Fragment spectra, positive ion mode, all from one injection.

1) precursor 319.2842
(57.0706 49) (C4H9+),(67.0550 17) (C5H7+),(71.0862 37) (C5H11+),(81.0704 26) (C6H9+),(83.0861 9) (C6H11+),(85.1017 22) (C6H13+),(89.0603 100),(95.0860 26) (C7H11+),(109.1012 15) (C8H13+),(121.1009 6) (C9H13+ loss of C9H26O4),(123.1167 11) (C9H15+ loss of C9H24O4),(133.0861 11),(151.0961 10) (C6H15O4+ loss of C12H24),(219.8749 15)
Interpretation: [M+H]+ of C18H38O4; probably Triethylene Glycol Monododecyl Ether, CCCCCCCCCCCCOCCOCCOCCO or a near isomer. Class: Organooxygen compounds. RT = 6.0 min.
Structure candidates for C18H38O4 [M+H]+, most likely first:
Triethylene Glycol Monododecyl Ether, CCCCCCCCCCCCOCCOCCOCCO (0.78)
not listed (0.22)

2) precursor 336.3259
(55.0550 35) (C4H7+),(57.0706 33) (C4H9+),(67.0549 55) (C5H7+),(69.0705 87) (C5H9+),(71.0862 30) (C5H11+),(81.0704 95) (C6H9+),(83.0861 76) (C6H11+),(95.0859 100) (C7H11+),(97.1015 54) (C7H13+),(109.1016 64) (C8H13+),(121.1016 28) (C9H13+),(123.1169 30) (C9H15+),(135.1166 30) (C10H15+),(319.2997 42) (C22H39O+ loss of NH3)
Interpretation: Tentatively the lipid FA 22:2 amide (C22H41NO, [M+H]+). RT = 6.0 min

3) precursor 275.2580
(57.0706 93) (C4H9+),(71.0862 71) (C5H11+),(77.0194 4),(83.0855 5) (C6H11+ loss of C10H24O3),(85.1018 43) (C6H13+ loss of C10H22O3),(87.0999 4),(89.0602 100),(107.0706 46) (C4H11O3+ loss of C12H24),(222.1139 7),(222.1335 5)
Interpretation: [M+H]+ of C16H34O3; probably 2-(2-dodecoxyethoxy)ethanol, CCCCCCCCCCCCOCCOCCO or a near isomer. Class: Organooxygen compounds. RT = 6.0 min.
Structure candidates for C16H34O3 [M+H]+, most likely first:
2-(2-dodecoxyethoxy)ethanol, CCCCCCCCCCCCOCCOCCO (0.76)
not listed (0.24)

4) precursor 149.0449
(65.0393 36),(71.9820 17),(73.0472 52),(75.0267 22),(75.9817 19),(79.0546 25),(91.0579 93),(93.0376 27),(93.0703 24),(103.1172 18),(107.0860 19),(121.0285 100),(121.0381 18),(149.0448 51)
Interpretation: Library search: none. Formula: undetermined. Fragments with one fitting formula: 79.0546 C6H7+. RT = 6.0 min

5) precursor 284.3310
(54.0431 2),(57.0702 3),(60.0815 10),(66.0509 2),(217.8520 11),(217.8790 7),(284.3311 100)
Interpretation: Ion formula C19H42N+; adduct and structure open. RT = 6.0 min

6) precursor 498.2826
(57.0706 31) (C4H9+),(60.0452 9) (C2H6NO+),(71.0862 24) (C5H11+),(83.0859 8) (C6H11+),(85.1017 17) (C6H13+),(88.0399 68) (C3H6NO2+),(95.0860 14) (C7H11+),(98.9846 15) (H4O4P+),(106.0502 24) (C3H8NO3+),(155.0105 33) (C3H8O5P+),(173.0213 9) (C3H10O6P+),(218.8067 13),(313.2736 100) (C19H37O3+ loss of C3H8NO6P),(326.2693 9) (C19H36NO3+ loss of C3H9O6P)
Interpretation: Tentatively the lipid LPS 16:0 (C22H44NO9P, [M+H]+). RT = 6.0 min

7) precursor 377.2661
(57.0705 4) (C4H9+),(69.0705 6) (C5H9+),(89.0602 38),(133.0860 15),(156.0816 3),(195.1225 8),(218.8657 20),(303.3287 4),(377.2657 100) (C21H38NaO4+ precursor)
Interpretation: Probably MG 18:2, C21H38O4, as [M+Na]+. Another ion of the same compound would help confirm this. RT = 6.0 min

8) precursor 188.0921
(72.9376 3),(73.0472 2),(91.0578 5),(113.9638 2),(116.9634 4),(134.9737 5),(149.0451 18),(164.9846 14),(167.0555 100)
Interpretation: Reads as siloxane background ion. RT = 6.0 min

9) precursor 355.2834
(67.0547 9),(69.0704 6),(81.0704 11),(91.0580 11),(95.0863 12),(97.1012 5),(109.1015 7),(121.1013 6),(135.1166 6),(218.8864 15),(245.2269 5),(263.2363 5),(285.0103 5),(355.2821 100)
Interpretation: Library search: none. Formula: undetermined. Fragments with one fitting formula: 121.1013 C9H13+, 109.1015 C8H13+, 97.1012 C7H13+, 95.0863 C7H11+, 81.0704 C6H9+, 69.0704 C5H9+, 67.0547 C5H7+. RT = 6.0 min

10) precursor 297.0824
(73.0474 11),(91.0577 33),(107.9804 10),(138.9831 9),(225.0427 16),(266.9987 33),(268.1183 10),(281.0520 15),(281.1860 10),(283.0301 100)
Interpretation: Likely iron adduct ion: FeC10H25O4S+. RT = 6.1 min

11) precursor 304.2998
(57.0707 7) (C4H9+),(58.0659 20) (C3H8N+),(80.0499 19) (C5H6N+),(91.0549 49) (C7H7+),(118.1481 5),(212.2373 21) (C14H30N+ loss of C7H8),(304.2998 100) (C21H38N+ precursor)
Interpretation: Tentatively Benzododecinium, CCCCCCCCCCCC[N+](C)(C)Cc1ccccc1 or a related isomer (C21H38N, [M]+). RT = 6.1 min.
Structure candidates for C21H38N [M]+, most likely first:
Benzododecinium, CCCCCCCCCCCC[N+](C)(C)Cc1ccccc1 (0.69)
Cetylpyridinium, CCCCCCCCCCCCCCCC[n+]1ccccc1 (0.06)
not listed (0.25)

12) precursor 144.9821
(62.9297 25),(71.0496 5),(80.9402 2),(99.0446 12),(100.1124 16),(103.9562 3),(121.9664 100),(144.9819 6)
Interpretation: Reads as inorganic or metal-containing ion. RT = 6.1 min

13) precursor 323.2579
(55.0549 11) (C4H7+),(57.0705 9) (C4H9+),(69.0704 18) (C5H9+),(81.0704 19) (C6H9+),(93.0701 11) (C7H9+),(95.0860 20) (C7H11+),(97.1015 8) (C7H13+),(107.0858 15) (C8H11+),(109.1015 11) (C8H13+),(121.1013 12) (C9H13+),(179.1431 13) (C12H19O+ loss of C8H16O2),(218.8868 18),(305.2466 30),(323.2579 100) (C20H35O3+ precursor)
Interpretation: Likely formula C20H34O3 ([M+H]+, ion C20H35O3+). Class: Hydroxy acids and derivatives. RT = 6.2 min.
Structure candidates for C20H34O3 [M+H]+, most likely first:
CCCc1oc(CCCCCCCCCCC(=O)O)c(C)c1C (0.19)
CCCCCc1oc(CCCCCCCCC(=O)O)c(C)c1C (0.10)
not listed (0.71)

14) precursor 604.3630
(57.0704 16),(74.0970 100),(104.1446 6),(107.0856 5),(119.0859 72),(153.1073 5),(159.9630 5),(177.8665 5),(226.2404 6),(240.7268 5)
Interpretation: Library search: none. Formula: undetermined. Fragments with one fitting formula: 119.0859 C9H11+, 107.0856 C8H11+, 74.0970 C4H12N+, 57.0704 C4H9+. RT = 6.2 min

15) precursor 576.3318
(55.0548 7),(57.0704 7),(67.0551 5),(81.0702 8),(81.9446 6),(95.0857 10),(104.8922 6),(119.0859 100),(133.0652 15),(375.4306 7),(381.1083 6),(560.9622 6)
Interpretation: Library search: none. Candidate ion formulas, none certain: C35H46NO6+ (score 0.69, explains 64%). Under C35H46NO6+: peaks explained: 133.0652 C9H9O+, 119.0859 C9H11+, 95.0857 C7H11+, 81.0702 C6H9+, 67.0551 C5H7+, 57.0704 C4H9+, 55.0548 C4H7+. RT = 6.2 min

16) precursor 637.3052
(57.0706 56) (C4H9+),(83.0497 38) (C5H7O+),(147.1168 32) (C11H15+),(151.0153 6) (C4H8O4P+),(227.0476 6) (C10H12O4P+),(239.0469 14) (C11H12O4P+),(303.3192 10),(337.0244 86) (C11H15O8P2+),(393.0859 40),(413.0558 6) (C17H19O8P2+),(469.1173 25) (C21H27O8P2+ loss of C12H24),(491.2213 6),(525.1798 72),(581.2428 100) (C29H43O8P2+ loss of C4H8)
Interpretation: [M+H]+ of C33H50O8P2; best candidate, uncertain: CC(C)(C)c1ccc(OP2(=O)OCC3(CO2)COP(=O)(Oc2ccc(C(C)(C)C)cc2C(C)(C)C)OC3)c(C(C)(C)C)c1. Class: Organic phosphoric acids and derivatives. RT = 6.2 min.
Structure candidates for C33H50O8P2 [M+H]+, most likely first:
CC(C)(C)c1ccc(OP2(=O)OCC3(CO2)COP(=O)(Oc2ccc(C(C)(C)C)cc2C(C)(C)C)OC3)c(C(C)(C)C)c1 (0.64)
not listed (0.36)

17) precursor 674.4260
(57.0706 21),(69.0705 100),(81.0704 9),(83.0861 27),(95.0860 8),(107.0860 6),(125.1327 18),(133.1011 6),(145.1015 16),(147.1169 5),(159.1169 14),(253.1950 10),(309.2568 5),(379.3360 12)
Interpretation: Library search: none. Candidate ion formulas, none certain: C38H60NO9+ (score 0.69, explains 81%). The first would be C38H59NO9 as [M+H]+. Under C38H60NO9+: main product ions: 379.3360 C28H43+, 253.1950 C19H25+, 159.1169 C12H15+, 147.1169 C11H15+, 145.1015 C11H13+, 133.1011 C10H13+, 125.1327 C9H17+, 107.0860 C8H11+, 95.0860 C7H11+, 83.0861 C6H11+, 81.0704 C6H9+, 69.0705 C5H9+, 57.0706 C4H9+. RT = 6.2 min

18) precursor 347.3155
(57.0707 38) (C4H9+),(69.0703 6) (C5H9+),(71.0862 27) (C5H11+),(85.1019 15) (C6H13+),(89.0602 100),(96.0082 5),(107.0709 5) (C4H11O3+),(133.0864 6),(151.0971 10) (C6H15O4+ loss of C14H28),(174.1277 6),(203.8348 5),(204.1660 5),(223.7690 10),(335.2219 5)
Interpretation: Tentatively 2-[2-(2-tetradecoxyethoxy)ethoxy]ethanol, CCCCCCCCCCCCCCOCCOCCOCCO or a related isomer (C20H42O4, [M+H]+). Class: Organooxygen compounds. RT = 6.2 min.
Structure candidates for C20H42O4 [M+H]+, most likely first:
2-[2-(2-tetradecoxyethoxy)ethoxy]ethanol, CCCCCCCCCCCCCCOCCOCCOCCO (0.70)
not listed (0.30)

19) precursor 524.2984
(57.0707 10) (C4H9+),(60.0451 15) (C2H6NO+),(67.0550 11) (C5H7+),(69.0705 19) (C5H9+),(74.0970 28) (C4H12N+),(83.0860 17) (C6H11+),(88.0399 73) (C3H6NO2+),(95.0859 13) (C7H11+),(98.9845 21) (H4O4P+),(106.0501 29) (C3H8NO3+),(155.0107 28) (C3H8O5P+),(173.0206 12) (C3H10O6P+),(339.2892 100),(352.2847 12) (C21H38NO3+ loss of C3H9O6P)
Interpretation: Ion formula C24H47NO9P+; adduct and structure open. Class: Glycerophospholipids. RT = 6.2 min

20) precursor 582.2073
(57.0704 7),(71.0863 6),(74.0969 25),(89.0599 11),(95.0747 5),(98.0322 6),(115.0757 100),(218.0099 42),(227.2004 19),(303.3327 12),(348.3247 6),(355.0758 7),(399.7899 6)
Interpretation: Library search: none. Formula: undetermined. Fragments with one fitting formula: 115.0757 C6H11O2+, 89.0599 C4H9O2+, 74.0969 C4H12N+, 57.0704 C4H9+. RT = 6.2 min

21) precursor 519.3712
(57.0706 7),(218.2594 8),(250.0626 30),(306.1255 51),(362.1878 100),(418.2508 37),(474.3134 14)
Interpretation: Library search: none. Candidate ion formulas, none certain: C30H52N2O3P+ (score 0.08, explains 84%). RT = 6.3 min

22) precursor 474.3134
(57.0706 12) (C4H9+),(250.0627 42) (C12H13NO3P+),(306.1252 57) (C16H21NO3P+ loss of C12H24),(362.1878 100) (C20H29NO3P+ loss of C8H16),(418.2511 19) (C24H37NO3P+ loss of C4H8)
Interpretation: Best ion formula, uncertain: C28H45NO3P+. Class: Benzene and substituted derivatives. RT = 6.3 min.
Structure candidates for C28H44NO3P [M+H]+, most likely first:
CC(C)(C)c1ccc(OP(N)(=O)Oc2ccc(C(C)(C)C)cc2C(C)(C)C)c(C(C)(C)C)c1 (in silico) (0.18)
not listed (0.82)

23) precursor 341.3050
(55.0549 7) (C4H7+),(57.0343 30) (C3H5O+),(57.0706 100) (C4H9+),(67.0546 12) (C5H7+),(69.0703 16) (C5H9+),(71.0862 75) (C5H11+),(81.0704 19) (C6H9+),(83.0858 16) (C6H11+),(85.1017 47) (C6H13+),(95.0860 31) (C7H11+),(97.1013 14) (C7H13+),(109.1018 19) (C8H13+),(123.1170 8) (C9H15+),(341.3057 56) (C21H41O3+ precursor)
Interpretation: Probably MG 18:0, C21H42O4, as [M+H-H2O]+. RT = 6.3 min

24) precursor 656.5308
(55.0550 12) (C4H7+),(57.0706 56) (C4H9+),(71.0862 35) (C5H11+),(73.0654 19) (C4H9O+),(83.0862 8) (C6H11+),(85.1018 23) (C6H13+),(87.0443 4) (C4H7O2+),(89.0602 100),(99.1170 5) (C7H15+),(101.0965 24) (C6H13O+),(117.0912 12) (C6H13O2+),(133.0863 16),(145.1225 17) (C8H17O2+),(177.1121 7)
Interpretation: [M+NH4]+ of C34H70O10; probably CCCCCCCCCCCCCCCCOCCOCCOCCOCCOCCOCCOCCOCCOCCO or a near isomer. Class: Organooxygen compounds. RT = 6.3 min.
Structure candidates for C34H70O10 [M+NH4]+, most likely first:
CCCCCCCCCCCCCCCCOCCOCCOCCOCCOCCOCCOCCOCCOCCO (0.70)
not listed (0.30)

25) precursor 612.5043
(55.0549 12) (C4H7+),(57.0706 61) (C4H9+),(71.0862 36) (C5H11+),(73.0654 16) (C4H9O+),(83.0861 8) (C6H11+),(85.1017 22) (C6H13+),(87.0447 5) (C4H7O2+),(89.0602 100),(99.1174 4),(101.0965 22) (C6H13O+),(117.0913 10) (C6H13O2+),(133.0860 15),(145.1224 13) (C8H17O2+),(177.1122 7)
Interpretation: Tentatively CCCCCCCCCCCCOCCOCCOCCOCCOCCOCCOCCOCCOCCCC or a related isomer (C32H66O9, [M+NH4]+). Class: Organooxygen compounds. RT = 6.3 min.
Structure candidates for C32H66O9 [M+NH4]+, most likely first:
CCCCCCCCCCCCOCCOCCOCCOCCOCCOCCOCCOCCOCCCC (0.66)
CCCCCCCCCCCCCCCCOCCOCCOCCOCCOCCOCCOCCOCCO (0.04)
not listed (0.30)

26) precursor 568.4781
(55.0550 11) (C4H7+),(57.0706 58) (C4H9+),(71.0862 36) (C5H11+),(73.0654 15) (C4H9O+),(83.0861 7) (C6H11+),(85.1017 24) (C6H13+),(89.0602 100),(97.1016 4),(99.1173 4) (C7H15+),(101.0965 22) (C6H13O+),(117.0913 8) (C6H13O2+),(133.0861 15),(145.1224 13) (C8H17O2+),(177.1125 6)
Interpretation: Tentatively CCCCCCCCCCCCOCCOCCOCCOCCOCCOCCOCCOCCCC or a related isomer (C30H62O8, [M+NH4]+). Class: Organooxygen compounds. RT = 6.3 min.
Structure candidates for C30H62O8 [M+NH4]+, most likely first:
CCCCCCCCCCCCOCCOCCOCCOCCOCCOCCOCCOCCCC (0.61)
not listed (0.39)

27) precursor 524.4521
(55.0549 11) (C4H7+),(57.0706 62) (C4H9+),(71.0862 38) (C5H11+),(73.0654 13) (C4H9O+),(83.0861 7) (C6H11+),(85.1017 23) (C6H13+),(89.0602 100),(97.1015 4),(99.1172 4),(101.0965 22) (C6H13O+),(117.0913 6) (C6H13O2+),(133.0860 15),(145.1224 14) (C8H17O2+),(177.1122 6)
Interpretation: Tentatively CCCCCCCCCCCCCCCCOCCOCCOCCOCCOCCOCCO or a related isomer (C28H58O7, [M+NH4]+). Class: Organooxygen compounds. RT = 6.4 min.
Structure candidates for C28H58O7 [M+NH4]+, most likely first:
CCCCCCCCCCCCCCCCOCCOCCOCCOCCOCCOCCO (0.65)
not listed (0.35)

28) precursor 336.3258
(55.0549 47) (C4H7+),(57.0705 43) (C4H9+),(67.0548 62) (C5H7+),(69.0705 99) (C5H9+),(81.0704 94) (C6H9+),(83.0861 95) (C6H11+),(95.0860 100) (C7H11+),(97.1015 64) (C7H13+),(109.1014 68) (C8H13+),(111.1170 28) (C8H15+),(121.1015 30) (C9H13+),(123.1168 43) (C9H15+),(135.1170 27) (C10H15+),(319.2998 58) (C22H39O+ loss of NH3)
Interpretation: Tentatively the lipid FA 22:2 amide (C22H41NO, [M+H]+). RT = 6.4 min

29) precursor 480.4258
(55.0549 8) (C4H7+),(57.0706 54) (C4H9+),(71.0862 33) (C5H11+),(73.0656 11) (C4H9O+),(83.0860 7) (C6H11+),(85.1017 22) (C6H13+),(89.0602 100),(97.1014 4) (C7H13+),(101.0964 16) (C6H13O+),(107.0701 4) (C4H11O3+),(133.0861 16),(145.1223 12) (C8H17O2+),(177.1118 5),(218.2737 8)
Interpretation: Tentatively CCCCCCCCCCCCOCCOCCOCCOCCOCCOCCCC or a related isomer (C26H54O6, [M+NH4]+). Class: Organooxygen compounds. RT = 6.4 min.
Structure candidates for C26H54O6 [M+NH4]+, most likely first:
CCCCCCCCCCCCOCCOCCOCCOCCOCCOCCCC (0.68)
not listed (0.32)

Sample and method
Listed for the study as a whole: Botrytis cinerea, Bacillus subtilis
Instrument: Q Exactive HF
Method: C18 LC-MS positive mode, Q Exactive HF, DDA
Study: Botrytis-Bacillus - Interaction
Tags: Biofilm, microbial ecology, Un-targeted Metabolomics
